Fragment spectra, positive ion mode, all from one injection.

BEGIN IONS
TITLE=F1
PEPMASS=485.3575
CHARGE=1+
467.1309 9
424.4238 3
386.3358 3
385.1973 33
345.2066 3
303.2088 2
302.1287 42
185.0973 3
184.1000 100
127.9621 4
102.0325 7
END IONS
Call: Likely formula C26H48N2O6 ([M+H]+, ion C26H49N2O6+). A better scan would help confirm this. tR 207 s.
Peaks: 184.1000: C12H12N2+•
Candidates for C26H48N2O6 [M+H]+, with the chance of each: CC1(C)CC(OC(=O)CCC(=O)OC2CC(C)(C)N(CCO)C(C)(C)C2)CC(C)(C)N1CCO (40%); CCON1C(C)(C)CC(OC(=O)CCC(=O)OC2CC(C)(C)N(OCC)C(C)(C)C2)CC1(C)C (4%); other (56%)

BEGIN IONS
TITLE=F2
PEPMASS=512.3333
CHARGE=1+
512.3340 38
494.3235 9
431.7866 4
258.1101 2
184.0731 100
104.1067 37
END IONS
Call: A weak lead: LPC 16:0;O, C24H50NO8P, [M+H]+. tR 219 s.
Peaks: 512.3340: precursor; 494.3235: C24H49NO7P+ loss of H2O; 184.0731: C5H15NO4P+; 104.1067: C5H14NO+

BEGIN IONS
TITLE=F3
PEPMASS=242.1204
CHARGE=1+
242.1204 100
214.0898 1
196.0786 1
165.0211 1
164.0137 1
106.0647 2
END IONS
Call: Likely formula C12H19NO2S ([M+H]+, ion C12H20NO2S+). A better scan would help confirm this. tR 222 s.
Peaks: 242.1204: precursor; 214.0898: C10H16NO2S+ loss of C2H4; 196.0786: C10H14NOS+ loss of C2H6O; 106.0647: C7H8N+

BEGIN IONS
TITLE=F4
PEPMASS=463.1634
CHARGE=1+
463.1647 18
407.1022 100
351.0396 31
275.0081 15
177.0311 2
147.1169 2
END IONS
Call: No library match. Tentative formulas, best first: C20H33O8P2+ (100% of fragment height). Mass differences fit C4H8 to 407.1022. tR 261 s.

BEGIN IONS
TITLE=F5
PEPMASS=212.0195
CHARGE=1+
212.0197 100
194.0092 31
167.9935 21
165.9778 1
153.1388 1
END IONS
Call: Likely 2-(1,3-benzothiazol-2-ylsulfanyl)ethanol, OCCSc1nc2ccccc2s1 (C9H9NOS2, [M+H]+). tR 210 s.
Peaks: 212.0197: precursor; 194.0092: C9H8NS2+ loss of H2O; 167.9935: C7H6NS2+ loss of C2H4O; 165.9778: C7H4NS2+ loss of C2H6O
Candidates for C9H9NOS2 [M+H]+, with the chance of each: 2-(1,3-benzothiazol-2-ylsulfanyl)ethanol, OCCSc1nc2ccccc2s1 (79%); other (21%)

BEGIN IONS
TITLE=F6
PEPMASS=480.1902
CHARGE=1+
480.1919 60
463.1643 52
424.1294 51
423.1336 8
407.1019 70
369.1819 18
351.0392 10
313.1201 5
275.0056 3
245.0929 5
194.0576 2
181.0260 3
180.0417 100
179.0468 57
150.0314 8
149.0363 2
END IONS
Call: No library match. Tentative formulas, best first: C24H31N3NaO4S+ (98% of fragment height). Mass differences fit NH3 to 463.1643, C4H8 to 424.1294. tR 256 s.

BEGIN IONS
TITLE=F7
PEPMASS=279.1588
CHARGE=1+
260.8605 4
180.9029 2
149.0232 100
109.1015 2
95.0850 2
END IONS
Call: Tentatively Dibutyl phthalate, CCCCOC(=O)c1ccccc1C(=O)OCCCC or a related isomer (C16H22O4, [M+H]+). tR 244 s.
Peaks: 149.0232: C8H5O3+
Candidates for C16H22O4 [M+H]+, with the chance of each: Dibutyl phthalate, CCCCOC(=O)c1ccccc1C(=O)OCCCC (52%); Diisobutyl phthalate, CC(C)COC(=O)c1ccccc1C(=O)OCC(C)C (7%); MEHP, CCCCC(CC)COC(=O)c1ccccc1C(=O)O (5%); other (36%)

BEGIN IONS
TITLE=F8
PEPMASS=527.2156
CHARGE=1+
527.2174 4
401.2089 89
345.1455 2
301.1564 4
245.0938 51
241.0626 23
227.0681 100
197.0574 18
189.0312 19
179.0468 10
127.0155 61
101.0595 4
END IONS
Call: Likely formula C22H40O10P2 ([M+H]+, ion C22H41O10P2+). tR 261 s.
Peaks: 527.2174: precursor; 401.2089: C20H34O6P+; 245.0938: C11H18O4P+; 241.0626: C11H14O4P+; 227.0681: C7H16O6P+; 197.0574: C6H14O5P+; 189.0312: C7H10O4P+; 179.0468: C6H12O4P+; 127.0155: C2H8O4P+
Candidates for C22H40O10P2 [M+H]+, with the chance of each: COP(=O)(OC)OCC(CO)(CO)COP(=O)(OC)Oc1ccc(C(C)(C)C)cc1C(C)(C)C (in silico) (14%); other (86%)

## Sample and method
Source: Homo sapiens
Acquired on: LTQ Velos ETD
Material: blood plasma
Clinical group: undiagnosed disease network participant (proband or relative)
Method: LC-MS/MS lipidomics positive mode
Data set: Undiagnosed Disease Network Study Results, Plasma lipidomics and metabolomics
